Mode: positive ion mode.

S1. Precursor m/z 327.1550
70.065 14 C4H8N+
72.081 7 C4H10N+
84.044 11 C4H6NO+
85.028 23 C4H5O2+
97.076 89 C5H9N2+
123.092 9 C7H11N2+
134.096 8 C9H12N+
136.112 28 C9H14N+
152.071 6
162.091 14 C10H12NO+
163.086 8 C9H11N2O+
164.070 7 C9H10NO2+
180.102 27 C10H14NO2+
181.097 19 C9H13N2O2+
196.120 20 C10H16N2O2+•
197.128 73 C10H17N2O2+
227.103 30 C10H15N2O4+
327.156 100 C15H23N2O6+ precursor
Identity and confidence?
Tentative composition C15H23N2O6+. Retention 2.1 min.

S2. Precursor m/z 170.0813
55.054 13 C4H7+
69.934 9
70.958 15
79.054 24 C6H7+ loss of C2H5NO3
81.070 22 C6H9+ loss of C2H3NO3
82.065 7 C5H8N+ loss of C3H4O3
84.045 7 C4H6NO+ loss of C4H6O2
87.945 7
88.969 7
92.050 8 C6H6N+ loss of C2H6O3
93.058 11 C6H7N+•
96.081 29 C6H10N+ loss of C2H2O3
97.053 8
105.956 14
110.061 14 C6H8NO+ loss of C2H4O2
124.076 100 C7H10NO+ loss of CH2O2
128.972 11
152.071 17
What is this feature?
Ion formula C8H12NO3+; adduct and structure open. A better scan would help confirm this. Retention 2.5 min.

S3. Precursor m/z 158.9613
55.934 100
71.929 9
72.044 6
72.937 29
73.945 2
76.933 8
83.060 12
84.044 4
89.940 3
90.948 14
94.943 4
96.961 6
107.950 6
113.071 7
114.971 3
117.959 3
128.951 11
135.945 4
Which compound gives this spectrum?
Reads as inorganic or metal-containing ion. Retention 2.1 min.

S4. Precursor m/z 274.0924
83.049 22 C5H7O+
84.044 15 C4H6NO+
100.039 14 C4H6NO2+
110.060 10 C6H8NO+
111.044 14 C6H7O2+
122.060 16 C7H8NO+
128.034 24 C5H6NO3+
128.071 38 C6H10NO2+
129.055 10 C6H9O3+
140.071 23 C7H10NO2+
150.055 19 C8H8NO2+
164.071 21 C9H10NO2+
166.086 10 C9H12NO2+
168.066 58 C8H10NO3+
182.081 21 C9H12NO3+ loss of C2H4O4
192.066 32 C10H10NO3+ loss of CH6O4
196.061 15 C9H10NO4+ loss of C2H6O3
210.076 100 C10H12NO4+ loss of CH2O2 + H2O
Best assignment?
C11H16NO7+; most likely C11H15NO7 as [M+H]+. No structure assigned. Retention 2.0 min.

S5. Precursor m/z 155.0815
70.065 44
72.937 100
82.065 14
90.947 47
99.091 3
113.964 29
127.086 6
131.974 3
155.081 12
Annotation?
Tentative composition C7H11N2O2+. Much of the strong signal is not assigned to this ion. Retention 2.2 min.

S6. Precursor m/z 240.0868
70.065 16 C4H8N+
82.065 17 C5H8N+
84.045 39 C4H6NO+
85.029 48 C4H5O2+
94.066 17 C6H8N+
110.061 100 C6H8NO+
120.081 29 C8H10N+
124.076 19 C7H10NO+
130.050 15 C5H8NO3+
138.092 27
148.077 46
152.072 21
166.087 92
176.072 18
194.083 71
212.093 21
222.078 34
240.089 15 C11H14NO5+ precursor
Identity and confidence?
Ion formula C11H14NO5+; adduct and structure open. A better scan would help confirm this. Retention 2.1 min.

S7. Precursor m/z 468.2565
70.065 31 C4H8N+
84.044 10 C4H6NO+
101.071 8 C4H9N2O+
112.039 8 C5H6NO2+
116.071 19 C5H10NO2+
129.066 13 C5H9N2O2+
181.098 3
213.123 100 C10H17N2O3+
240.098 6 C10H14N3O4+
Which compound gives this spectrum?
Ion formula C20H34N7O6+; adduct and structure open. Likely class: Polypeptides. A better scan would help confirm this. Retention 2.0 min.

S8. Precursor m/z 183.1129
55.018 17 C3H3O+
56.942 22
67.054 11 C5H7+
70.065 14 C4H8N+
72.937 44
79.054 12 C6H7+
81.070 22 C6H9+
90.947 19
95.049 28 C6H7O+ loss of C3H8N2O
100.957 9
109.028 12 C6H5O2+ loss of C3H10N2
113.963 100
122.084 45 C7H10N2+•
123.091 77 C7H11N2+ loss of C2H4O2
131.974 8
136.099 10 C8H12N2+•
137.060 20 C8H9O2+ loss of CH6N2
165.102 31 C9H13N2O+ loss of H2O
Which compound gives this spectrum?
C9H15N2O2+; most likely C9H14N2O2 as [M+H]+. No structure assigned. Likely class: Diazines. Retention 2.6 min.

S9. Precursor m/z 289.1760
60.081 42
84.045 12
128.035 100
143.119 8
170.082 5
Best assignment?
Low-mass fragments fit 84.045 C4H6NO+, 60.081 C3H10N+. Retention 2.4 min.

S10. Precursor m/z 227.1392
68.049 36 C4H6N+
70.065 18 C4H8N+
72.044 6 C3H6NO+
80.049 6 C5H6N+
86.060 67 C4H8NO+
86.096 100 C5H12N+
97.076 9 C5H9N2+
109.076 6 C6H9N2+
110.060 7 C6H8NO+
114.055 26 C5H8NO2+
135.091 6 C8H11N2+ loss of C3H8O3
136.112 6 C9H14N+ loss of C2H5NO3
137.071 9 C7H9N2O+ loss of C4H10O2
138.079 90 C7H10N2O+•
139.087 9 C7H11N2O+ loss of C4H8O2
153.139 7 C9H17N2+ loss of C2H2O3
165.102 8 C9H13N2O+ loss of C2H6O2
227.139 11 C11H19N2O3+ precursor
What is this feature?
[M+H]+ of C11H18N2O3; a weak lead is cyclo(L-Leu-L-4-Hyp), CC(C)CC1NC(=O)C2CC(O)CN2C1=O or something close to it. Likely class: Carboxylic acids and derivatives. Retention 2.1 min.
Possible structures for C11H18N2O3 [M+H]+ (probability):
- cyclo(L-Leu-L-4-Hyp), CC(C)CC1NC(=O)C2CC(O)CN2C1=O 0.40
- CC(C)CC1NC(=O)C2C(O)CCN2C1=O 0.26
- CCC(C)C1NC(=O)C2C(O)CCN2C1=O 0.05
- CCC(C)C1NC(=O)C2CCC(O)N2C1=O 0.04
- CC(C)CC1N=C(O)C2CCC(O)N2C1=O 0.03
- something else 0.22

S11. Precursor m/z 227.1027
56.050 3
67.054 2
68.050 18 C4H6N+
70.065 83 C4H8N+
72.045 3
84.045 100 C4H6NO+
84.081 6 C5H10N+
86.060 32 C4H8NO+
86.097 51 C5H12N+
96.045 4
109.076 2
110.061 3
114.055 11 C5H8NO2+
114.092 3
116.071 69 C5H10NO2+
136.112 3
153.139 3
181.099 3
What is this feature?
[M+H]+ of C10H14N2O4; a weak lead is PyroGlu-Pro, O=C1CCC(C(=O)N2CCCC2C(=O)O)N1 or something close to it. Likely class: Carboxylic acids and derivatives. Retention 1.9 min.
Possible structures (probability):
- PyroGlu-Pro, O=C1CCC(C(=O)N2CCCC2C(=O)O)N1 as [M+H]+ 0.54
- Glu-Pro, NC(CCC(=O)O)C(=O)N1CCCC1C(=O)O as [M+H-H2O]+ 0.06
- something else 0.40

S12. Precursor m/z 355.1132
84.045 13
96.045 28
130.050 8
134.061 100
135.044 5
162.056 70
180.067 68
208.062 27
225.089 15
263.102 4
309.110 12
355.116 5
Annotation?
Low-mass fragments fit 130.050 C5H8NO3+, 96.045 C5H6NO+, 84.045 C4H6NO+. Retention 2.5 min.

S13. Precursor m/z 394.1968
70.065 10 C4H8N+
88.039 19 C3H6NO2+
88.075 3
102.055 6 C4H8NO2+
110.071 14 C5H8N3+
116.034 3
120.081 25 C8H10N+
129.069 6 C10H9+
134.081 6 C5H12NO3+
134.096 25 C9H12N+
146.096 100 C10H12N+
175.108 3
178.086 2
190.086 9 C11H12NO2+
231.098 2
249.124 6
261.124 26 C14H17N2O3+
394.202 2
Identity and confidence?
Tentative composition C19H28N3O6+. Retention 2.6 min.

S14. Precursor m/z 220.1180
55.905 4
55.934 7
57.070 13 C4H9+
59.049 11 C3H7O+
60.060 5
61.011 8
67.054 11 C5H7+
84.044 7 C4H6NO+
85.064 13 C5H9O+
88.040 4
90.055 100 C3H8NO2+
108.022 5
156.102 8 C8H14NO2+ loss of CH2O2 + H2O
197.947 5
Identity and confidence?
[M+H]+ of C9H17NO5; a weak lead is pantothenic acid, CC(C)(CO)C(O)C(=O)NCCC(=O)O or something close to it. Likely class: Carboxylic acids and derivatives. Retention 2.1 min.
Possible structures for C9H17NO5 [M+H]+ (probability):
- pantothenic acid, CC(C)(CO)C(O)C(=O)NCCC(=O)O 0.39
- something else 0.61

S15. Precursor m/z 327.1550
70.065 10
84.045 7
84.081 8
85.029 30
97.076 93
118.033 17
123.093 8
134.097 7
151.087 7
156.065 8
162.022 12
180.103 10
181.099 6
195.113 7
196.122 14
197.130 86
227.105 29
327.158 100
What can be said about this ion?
Low-mass fragments fit 156.065 C7H10NO3+, 97.076 C5H9N2+, 85.029 C4H5O2+, 84.081 C5H10N+, 70.065 C4H8N+. Retention 2.0 min.

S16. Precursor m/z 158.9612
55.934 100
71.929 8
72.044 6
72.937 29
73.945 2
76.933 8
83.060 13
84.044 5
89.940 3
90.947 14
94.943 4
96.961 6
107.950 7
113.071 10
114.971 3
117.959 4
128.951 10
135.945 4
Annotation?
Reads as inorganic or metal-containing ion. Retention 2.0 min.

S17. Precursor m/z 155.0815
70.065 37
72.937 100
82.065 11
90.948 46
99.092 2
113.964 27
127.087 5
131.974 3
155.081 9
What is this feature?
Tentative composition C7H11N2O2+. Much of the strong signal is not assigned to this ion. Retention 2.6 min.

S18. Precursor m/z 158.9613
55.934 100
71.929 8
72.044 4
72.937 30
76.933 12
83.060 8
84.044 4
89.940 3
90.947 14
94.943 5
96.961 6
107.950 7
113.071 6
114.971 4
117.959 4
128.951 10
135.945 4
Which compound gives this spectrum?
Reads as inorganic or metal-containing ion. Retention 2.7 min.

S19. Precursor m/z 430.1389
77.022 5
97.028 15 C5H5O2+
98.032 10
110.071 4 C5H8N3+
120.080 5 C8H10N+
124.086 5 C6H10N3+
136.062 100 C5H6N5+
137.065 34
137.090 4
147.027 14
148.031 8
156.077 6 C6H10N3O2+
159.075 3
165.038 12 C5H9O6+
166.041 10
221.825 4
301.097 5
394.877 4
Identity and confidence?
C16H24N5O7S+; most likely C16H23N5O7S as [M+H]+. No structure assigned. A better scan would help confirm this. Retention 2.5 min.
Possible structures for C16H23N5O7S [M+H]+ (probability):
- CSCC1OC(n2cnc3c(NC4OC(CO)C(O)C4O)ncnc32)C(O)C1O (in silico) 0.16
- something else 0.84

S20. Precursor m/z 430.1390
77.022 4
97.028 17 C5H5O2+
110.071 5 C5H8N3+
120.081 6 C8H10N+
124.087 6 C6H10N3+
136.062 100 C5H6N5+
136.087 3
137.065 9
145.032 6 C6H9O2S+
146.035 3
147.027 14
156.076 9 C6H10N3O2+
163.042 4 C6H11O3S+
164.045 3
165.038 14
197.104 4 C8H13N4O2+
225.099 4
300.095 4
What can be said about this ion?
C16H24N5O7S+; most likely C16H23N5O7S as [M+H]+. No structure assigned. A better scan would help confirm this. Retention 2.5 min.
Possible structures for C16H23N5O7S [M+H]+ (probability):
- CSCC1OC(n2cnc3c(NC4OC(CO)C(O)C4O)ncnc32)C(O)C1O (in silico) 0.16
- something else 0.84

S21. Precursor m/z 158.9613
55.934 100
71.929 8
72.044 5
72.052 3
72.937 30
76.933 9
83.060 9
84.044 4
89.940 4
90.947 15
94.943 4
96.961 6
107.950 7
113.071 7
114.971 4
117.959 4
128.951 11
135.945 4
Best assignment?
Reads as inorganic or metal-containing ion. Retention 2.5 min.

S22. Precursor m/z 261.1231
56.050 5 C3H6N+
69.070 7 C5H9+
70.065 5 C4H8N+
70.073 7
84.045 55 C4H6NO+
85.048 27
86.060 3
86.097 100 C5H12N+
87.100 73
120.081 7 C8H10N+
121.085 5
130.051 8
131.054 6
132.103 13
133.106 14
135.092 24
171.121 4
199.117 9
Which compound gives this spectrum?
C14H17N2O3+; most likely C14H16N2O3 as [M+H]+. No structure assigned. Retention 2.4 min.

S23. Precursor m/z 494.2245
127.086 4 C6H11N2O+
134.096 100 C9H12N+
138.066 18 C6H8N3O+
148.112 46 C10H14N+
151.873 2
225.097 4
249.124 18 C13H17N2O3+
267.135 22
269.087 3
274.764 2
276.118 2
375.203 4
386.184 14 C21H26N2O5+•
462.199 3
463.848 3
Which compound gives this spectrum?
C22H32N5O8+; most likely C22H31N5O8 as [M+H]+. No structure assigned. A better scan would help confirm this. Retention 2.0 min.
Possible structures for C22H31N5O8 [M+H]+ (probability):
- NC(=O)CCC(N)C(=O)NC(Cc1ccc(O)cc1)C(=O)N1CCCC1C(=O)NC(CO)C(=O)O (in silico) 0.16
- something else 0.84

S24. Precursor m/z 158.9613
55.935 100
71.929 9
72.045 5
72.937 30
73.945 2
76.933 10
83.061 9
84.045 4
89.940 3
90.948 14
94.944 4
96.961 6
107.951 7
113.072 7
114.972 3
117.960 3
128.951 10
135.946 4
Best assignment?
Reads as inorganic or metal-containing ion. Retention 2.4 min.

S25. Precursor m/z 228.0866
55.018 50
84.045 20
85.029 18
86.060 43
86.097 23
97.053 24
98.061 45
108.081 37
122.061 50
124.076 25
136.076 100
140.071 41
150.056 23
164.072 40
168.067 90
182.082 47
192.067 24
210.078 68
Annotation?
Ion formula C10H14NO5+; adduct and structure open. A better scan would help confirm this. Retention 2.1 min.

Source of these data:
Organism: Amycolatopsis japonicum
MS platform: Orbitrap ID-X
Preparation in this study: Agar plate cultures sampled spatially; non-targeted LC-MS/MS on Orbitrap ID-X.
Setting: agar plate
Genotype: EDDS gene deletion mutant
Study: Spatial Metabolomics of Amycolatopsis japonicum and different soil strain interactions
